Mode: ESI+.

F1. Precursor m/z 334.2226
**large** 111.044 [C6H7O2+], 115.075 [C6H11O2+], 129.091 [C7H13O2+], 133.101 [C10H13+], 147.117 [C11H15+ (loss of C5H17NO6)], 193.122, 225.148 [C13H21O3+ (loss of C3H11NO3)], 285.170 [C15H25O5+ (loss of CH7NO)], 303.180 [C15H27O6+ (loss of CH5N)]
**medium** 69.070 [C5H9+], 109.101 [C8H13+], 119.085 [C9H11+], 125.096 [C8H13O+], 143.070 [C7H11O3+ (loss of C9H21NO3)], 161.081 [C7H13O4+ (loss of C9H19NO2)], 165.091 [C10H13O2+ (loss of C6H19NO4)], 175.112 [C12H15O+ (loss of C4H17NO5)], 179.107 [C11H15O2+ (loss of C5H17NO4)], 197.117, 211.133, 221.117 [C13H17O3+ (loss of C3H15NO3)], 257.175 [C14H25O4+ (loss of C2H7NO2)]
-> Likely formula C16H28O6 ([M+NH4]+, ion C16H32NO6+). Confidence 0.75. RT = 571 s

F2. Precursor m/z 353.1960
**large** 81.070 [C6H9+], 83.049 [C5H7O+], 93.070 [C7H9+], 95.085 [C7H11+], 107.085 [C8H11+], 109.101 [C8H13+], 119.085 [C9H11+], 121.101 [C9H13+], 133.101 [C10H13+], 145.101 [C11H13+], 159.117 [C12H15+ (loss of C7H14O6)], 163.075 [C10H11O2+ (loss of C9H18O4)], 177.091 [C11H13O2+ (loss of C8H16O4)], 233.081, 237.112 [C13H17O4+ (loss of C6H12O2)], 279.138, 289.180 [C18H25O3+ (loss of CH2O2 + H2O)], 293.153, 293.174 [C17H25O4+ (loss of C2H4O2)], 303.195, 321.169 [C18H25O5+ (loss of CH4O)], 335.164
-> Best ion formula, uncertain: C19H29O6+. Confidence 0.83. RT = 572 s

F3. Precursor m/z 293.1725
**large** 275.164, 293.173 [C15H26NaO4+ (precursor)]
**medium** 67.054 [C5H7+], 69.070 [C5H9+], 81.070 [C6H9+], 93.070 [C7H9+], 95.049 [C6H7O+ (loss of C9H19NaO3)], 95.085 [C7H11+ (loss of C8H15NaO4)], 107.085 [C8H11+ (loss of C7H15NaO4)], 109.101 [C8H13+ (loss of C7H13NaO4)], 111.044 [C6H7O2+ (loss of C9H19NaO2)], 119.085 [C9H11+ (loss of C6H15NaO4)], 121.101 [C9H13+ (loss of C6H13NaO4)], 131.085 [C10H11+ (loss of C5H15NaO4)], 133.101 [C10H13+ (loss of C5H13NaO4)], 145.101 [C11H13+ (loss of C4H13NaO4)], 159.117 [C12H15+ (loss of C3H11NaO4)], 233.153 [C15H21O2+ (loss of H5NaO2)], 247.169, 261.149, 265.180, 275.200
-> Composition C15H26NaO4+; not identified further. This ion alone may not settle the call. Confidence 0.98. RT = 574 s

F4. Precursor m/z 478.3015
**large** 125.096 [C8H13O+], 203.128 [C10H19O4+], 227.128 [C12H19O4+], 259.154 [C13H23O5+], 443.264 [C23H39O8+ (loss of H2O + NH3)]
**medium** 93.070 [C7H9+], 95.085 [C7H11+], 97.101 [C7H13+], 107.085 [C8H11+], 109.101 [C8H13+], 111.080 [C7H11O+], 135.080 [C9H11O+], 153.091 [C9H13O2+], 171.102 [C9H15O3+], 189.112 [C9H17O4+], 411.216, 414.125, 429.190, 429.227, 432.135, 443.206, 446.225
-> Best ion formula, uncertain: C23H44NO9+. RT = 577 s

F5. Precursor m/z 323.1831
**large** 323.183 [C16H28NaO5+ (precursor)]
**medium** 115.038 [C5H7O3+]
**small** 69.070 [C5H9+], 81.069 [C6H9+], 93.069 [C7H9+], 95.085 [C7H11+], 107.085 [C8H11+], 109.101 [C8H13+], 119.085 [C9H11+], 121.101 [C9H13+], 123.080 [C8H11O+], 123.116 [C9H15+], 133.101 [C10H13+ (loss of C6H15NaO5)], 149.096 [C10H13O+ (loss of C6H15NaO4)], 161.096 [C11H13O+ (loss of C5H15NaO4)], 189.090, 221.116 [C13H17O3+ (loss of C3H11NaO2)], 263.142, 263.164 [C16H23O3+ (loss of H5NaO2)], 277.179, 291.195, 305.174
-> Likely formula C16H28O5 ([M+Na]+, ion C16H28NaO5+). Confidence 0.88. RT = 580 s

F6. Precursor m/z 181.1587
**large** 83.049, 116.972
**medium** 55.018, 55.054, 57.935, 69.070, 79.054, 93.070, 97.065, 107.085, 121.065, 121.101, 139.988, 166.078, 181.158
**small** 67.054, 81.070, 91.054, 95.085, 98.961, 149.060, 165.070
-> Composition C12H21O+; not identified further. RT = 580 s

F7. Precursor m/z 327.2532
**large** 81.070 [C6H9+], 85.101 [C6H13+], 93.070 [C7H9+], 95.085 [C7H11+], 107.085 [C8H11+], 113.096 [C7H13O+], 121.101 [C9H13+], 139.111 [C9H15O+ (loss of C10H20O3)], 149.096 [C10H13O+ (loss of C9H22O3)], 253.122, 253.158, 267.138, 267.174, 277.216 [C18H29O2+ (loss of CH6O2)]
**medium** 69.070 [C5H9+], 119.085 [C9H11+], 133.101 [C10H13+ (loss of C9H22O4)], 183.138 [C11H19O2+ (loss of C8H16O2)], 185.096, 225.127, 295.169, 309.242 [C19H33O3+ (loss of H2O)]
-> Likely formula C19H34O4 ([M+H]+, ion C19H35O4+). Confidence 0.87. RT = 584 s

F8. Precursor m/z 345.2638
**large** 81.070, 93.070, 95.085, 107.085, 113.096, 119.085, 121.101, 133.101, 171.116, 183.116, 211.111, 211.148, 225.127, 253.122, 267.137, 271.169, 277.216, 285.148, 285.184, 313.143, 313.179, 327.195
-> Best ion formula, uncertain: C19H37O5+. This ion alone may not settle the call. RT = 584 s

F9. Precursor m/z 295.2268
**large** 109.101 [C8H13+ (loss of C10H18O3)], 149.132 [C11H17+ (loss of C7H14O3)], 235.169 [C15H23O2+ (loss of C3H8O)], 263.164
**medium** 69.070 [C5H9+], 81.070 [C6H9+], 83.085 [C6H11+], 93.070 [C7H9+], 95.085 [C7H11+], 107.085 [C8H11+ (loss of C10H20O3)], 119.085 [C9H11+ (loss of C9H20O3)], 121.101 [C9H13+ (loss of C9H18O3)], 123.117 [C9H15+ (loss of C9H16O3)], 133.101 [C10H13+ (loss of C8H18O3)], 137.096 [C9H13O+ (loss of C9H18O2)], 147.117 [C11H15+ (loss of C7H16O3)], 189.164 [C14H21+ (loss of C4H10O3)], 207.138 [C13H19O2+ (loss of C5H12O)], 277.216 [C18H29O2+ (loss of H2O)], 295.227 [C18H31O3+ (precursor)]
**small** 135.117 [C10H15+ (loss of C8H16O3)], 193.122 [C12H17O2+ (loss of C6H14O)]
-> Composition C18H31O3+; not identified further. Confidence 1.00. RT = 585 s

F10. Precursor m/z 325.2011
**large** 209.117 [C12H17O3+ (loss of C6H12O2)], 237.112 [C13H17O4+ (loss of C5H12O)]
**medium** 269.138 [C14H21O5+ (loss of C4H8)]
**small** 111.044 [C6H7O2+], 115.039, 153.055 [C8H9O3+ (loss of C10H20O2)], 181.049 [C9H9O4+ (loss of C9H20O)], 191.107 [C12H15O2+ (loss of C6H14O3)], 219.101, 293.174 [C17H25O4+ (loss of CH4O)], 325.200 [C18H29O5+ (precursor)]
-> Likely formula C18H28O5 ([M+H]+, ion C18H29O5+). Confidence 0.84. RT = 587 s

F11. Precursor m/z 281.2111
**large** 81.070 [C6H9+], 93.070 [C7H9+ (loss of C10H20O3)], 95.085 [C7H11+ (loss of C10H18O3)], 107.085 [C8H11+ (loss of C9H18O3)], 109.101 [C8H13+ (loss of C9H16O3)], 121.101 [C9H13+ (loss of C8H16O3)], 133.101 [C10H13+ (loss of C7H16O3)], 221.132, 249.148, 249.185 [C16H25O2+ (loss of CH4O)], 281.211 [C17H29O3+ (precursor)]
**medium** 67.054 [C5H7+], 69.070 [C5H9+], 83.085 [C6H11+ (loss of C11H18O3)], 95.049 [C6H7O+ (loss of C11H22O2)], 105.070 [C8H9+ (loss of C9H20O3)], 119.085 [C9H11+ (loss of C8H18O3)], 135.117 [C10H15+ (loss of C7H14O3)], 137.096 [C9H13O+ (loss of C8H16O2)], 147.117 [C11H15+ (loss of C6H14O3)], 207.117, 221.153 [C14H21O2+ (loss of C3H8O)]
-> Composition C17H29O3+; not identified further. This scan alone may not settle the call. Confidence 0.98. RT = 588 s

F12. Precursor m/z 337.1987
**large** 337.199 [C17H30NaO5+ (precursor)]
**medium** 81.070 [C6H9+], 95.085 [C7H11+], 109.101 [C8H13+], 119.085 [C9H11+], 121.101 [C9H13+], 277.159, 305.175, 305.211
**small** 69.070 [C5H9+], 93.070 [C7H9+], 107.085 [C8H11+], 123.080 [C8H11O+], 133.101 [C10H13+], 135.080 [C9H11O+], 145.101 [C11H13+ (loss of C6H17NaO5)], 259.169 [C17H23O2+ (loss of H7NaO3)], 263.143, 277.180 [C17H25O3+ (loss of H5NaO2)], 287.164, 319.170, 319.227
-> Likely formula C17H30O5 ([M+Na]+, ion C17H30NaO5+). This ion alone may not settle the call. Confidence 0.79. RT = 590 s

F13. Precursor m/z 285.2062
**large** 69.070 [C5H9+], 81.070 [C6H9+], 93.070 [C7H9+ (loss of C9H20O4)], 95.085 [C7H11+ (loss of C9H18O4)], 97.101 [C7H13+ (loss of C9H16O4)], 107.085 [C8H11+ (loss of C8H18O4)], 109.101 [C8H13+ (loss of C8H16O4)], 119.085 [C9H11+ (loss of C7H18O4)], 121.101 [C9H13+ (loss of C7H16O4)], 133.101 [C10H13+ (loss of C6H16O4)], 169.101 [C13H13+ (loss of C3H16O4)], 171.116 [C13H15+ (loss of C3H14O4)], 183.117 [C14H15+ (loss of C2H14O4)], 189.163 [C14H21+ (loss of C2H8O4)], 197.132 [C15H17+ (loss of CH12O4)], 211.111, 211.148, 221.190 [C15H25O+ (loss of CH2O2 + H2O)], 225.127, 225.163, 235.169 [C15H23O2+ (loss of CH6O2)], 271.190 [C15H27O4+ (loss of CH2)]
-> Best ion formula, uncertain: C16H29O4+. Confidence 0.52. RT = 596 s

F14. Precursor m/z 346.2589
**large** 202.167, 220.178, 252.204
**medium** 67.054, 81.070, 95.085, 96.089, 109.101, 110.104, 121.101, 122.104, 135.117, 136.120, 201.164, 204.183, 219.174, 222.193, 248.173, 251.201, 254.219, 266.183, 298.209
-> Likely formula C18H32O5 ([M+NH4]+, ion C18H36NO5+). Some main peaks are unassigned, so the spectrum may be mixed. RT = 598 s

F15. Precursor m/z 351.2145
**large** 351.214 [C18H32NaO5+ (precursor)]
**small** 81.070 [C6H9+], 93.070 [C7H9+], 95.085 [C7H11+], 105.070 [C8H9+], 107.085 [C8H11+], 109.101 [C8H13+], 119.085 [C9H11+], 121.101 [C9H13+], 123.080 [C8H11O+], 123.116 [C9H15+], 133.101 [C10H13+], 137.096 [C9H13O+], 145.101 [C11H13+], 147.117 [C11H15+], 161.096 [C11H13O+ (loss of C7H19NaO4)], 163.112 [C11H15O+ (loss of C7H17NaO4)], 171.117 [C13H15+ (loss of C5H17NaO5)], 263.143, 291.138, 319.190, 319.226
-> Likely formula C18H32O5 ([M+Na]+, ion C18H32NaO5+). Confidence 0.78. RT = 599 s

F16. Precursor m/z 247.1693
**large** 247.169 [C16H23O2+ (precursor)]
**medium** 81.070 [C6H9+ (loss of C10H14O2)], 91.054 [C7H7+ (loss of C9H16O2)], 93.070 [C7H9+ (loss of C9H14O2)], 95.085 [C7H11+ (loss of C9H12O2)], 105.070 [C8H9+ (loss of C8H14O2)], 107.085 [C8H11+ (loss of C8H12O2)], 119.085 [C9H11+ (loss of C7H12O2)], 121.101 [C9H13+ (loss of C7H10O2)], 124.087, 131.085 [C10H11+ (loss of C6H12O2)], 133.101 [C10H13+ (loss of C6H10O2)], 135.080 [C9H11O+ (loss of C7H12O)], 145.101 [C11H13+ (loss of C5H10O2)], 149.096 [C10H13O+ (loss of C6H10O)], 159.117 [C12H15+ (loss of C4H8O2)], 173.132 [C13H17+ (loss of C3H6O2)], 187.112 [C13H15O+ (loss of C3H8O)], 187.148 [C14H19+ (loss of C2H4O2)], 201.164 [C15H21+ (loss of CH2O2)], 211.148 [C16H19+ (loss of 2 H2O)], 229.158 [C16H21O+ (loss of H2O)]
-> Composition C16H23O2+; not identified further. Confidence 1.00. RT = 601 s

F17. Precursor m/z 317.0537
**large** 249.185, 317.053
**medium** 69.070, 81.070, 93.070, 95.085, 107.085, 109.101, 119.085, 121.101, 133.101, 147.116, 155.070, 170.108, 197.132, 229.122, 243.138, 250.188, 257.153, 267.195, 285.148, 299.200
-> Small ions: 155.070 C8H11O3+, 109.101 C8H13+, 107.085 C8H11+, 95.085 C7H11+, 93.070 C7H9+, 81.070 C6H9+, 69.070 C5H9+. RT = 602 s

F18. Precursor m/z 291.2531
**large** 89.059
**medium** 57.070 [C4H9+], 71.085 [C5H11+], 85.101 [C6H13+], 133.086, 151.096 [C6H15O4+ (loss of C10H20)]
**small** 69.070, 81.070 [C6H9+], 83.085 [C6H11+], 93.070, 95.085 [C7H11+ (loss of C9H24O4)], 107.085 [C8H11+ (loss of C8H24O4)], 109.101 [C8H13+ (loss of C8H22O4)], 119.085 [C9H11+ (loss of C7H24O4)], 121.101 [C9H13+ (loss of C7H22O4)], 133.101, 135.117 [C10H15+ (loss of C6H20O4)], 175.112, 179.070, 233.154, 259.170, 273.185
-> [M+H]+ of C16H34O4; a weak lead is 2-[2-(2-decoxyethoxy)ethoxy]ethanol, CCCCCCCCCCOCCOCCOCCO or something close to it. Confidence 0.66. RT = 606 s.
Ranked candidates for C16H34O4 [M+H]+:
  2-[2-(2-decoxyethoxy)ethoxy]ethanol, CCCCCCCCCCOCCOCCOCCO, p=0.66
  2-[2-(2-decan-2-yloxyethoxy)ethoxy]ethanol, CCCCCCCCC(C)OCCOCCOCCO, p=0.07
  not listed, p=0.27

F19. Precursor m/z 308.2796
**large** 89.059, 151.096 [C6H15O4+ (loss of C10H23N)]
**medium** 71.085 [C5H11+], 85.101 [C6H13+], 133.086, 173.081, 277.180, 291.253 [C16H35O4+ (loss of NH3)]
**small** 69.070 [C5H9+], 81.070 [C6H9+], 83.085 [C6H11+], 90.976, 93.070 [C7H9+], 95.085 [C7H11+], 107.070 [C4H11O3+], 111.044, 163.133 [C8H19O3+ (loss of C8H19NO)], 221.154, 234.157, 249.127, 249.185, 276.168
-> [M+NH4]+ of C16H34O4; a weak lead is 2-[2-(2-decoxyethoxy)ethoxy]ethanol, CCCCCCCCCCOCCOCCOCCO or something close to it. Confidence 0.51. RT = 607 s.
Ranked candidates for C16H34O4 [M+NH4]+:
  2-[2-(2-decoxyethoxy)ethoxy]ethanol, CCCCCCCCCCOCCOCCOCCO, p=0.51
  2-[2-[2-(8-methylnonoxy)ethoxy]ethoxy]ethanol, CC(C)CCCCCCCOCCOCCOCCO, p=0.11
  not listed, p=0.38

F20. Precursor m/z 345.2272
**large** 81.069 [C6H9+], 95.085 [C7H11+], 109.101 [C8H13+], 111.044 [C6H7O2+], 115.075 [C6H11O2+], 121.101 [C9H13+], 135.116 [C10H15+], 143.070 [C7H11O3+], 271.169, 285.185, 313.179
**medium** 93.070 [C7H9+], 101.059 [C5H9O2+], 107.085 [C8H11+], 119.085 [C9H11+], 129.054 [C6H9O3+], 145.101 [C11H13+], 183.116 [C14H15+ (loss of C4H18O6)], 253.158, 267.174, 295.169, 327.195
-> Best ion formula, uncertain: C18H33O6+. Confidence 0.56. RT = 611 s

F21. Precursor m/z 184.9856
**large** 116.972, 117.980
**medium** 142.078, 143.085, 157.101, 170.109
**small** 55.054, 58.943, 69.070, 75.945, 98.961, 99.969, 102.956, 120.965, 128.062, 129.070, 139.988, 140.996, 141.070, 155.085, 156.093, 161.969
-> Likely inorganic or metal-containing ion. Confidence 0.80. RT = 613 s

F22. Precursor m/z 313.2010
**large** 249.148 [C15H21O3+ (loss of C2H8O2)]
**medium** 91.054 [C7H7+], 207.138 [C13H19O2+ (loss of C4H10O3)], 281.174 [C16H25O4+ (loss of CH4O)]
**small** 149.023 [C8H5O3+ (loss of C9H24O2)], 165.091 [C10H13O2+ (loss of C7H16O3)], 165.127, 225.112, 263.200
-> Likely formula C17H28O5 ([M+H]+, ion C17H29O5+). Confidence 0.88. RT = 615 s

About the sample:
MS platform: Orbitrap Fusion Lumos
Method: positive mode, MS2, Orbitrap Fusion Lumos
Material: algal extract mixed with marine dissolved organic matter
Project: DOM LCMS-Interlab Study 2021 Lab5, version 2
Repository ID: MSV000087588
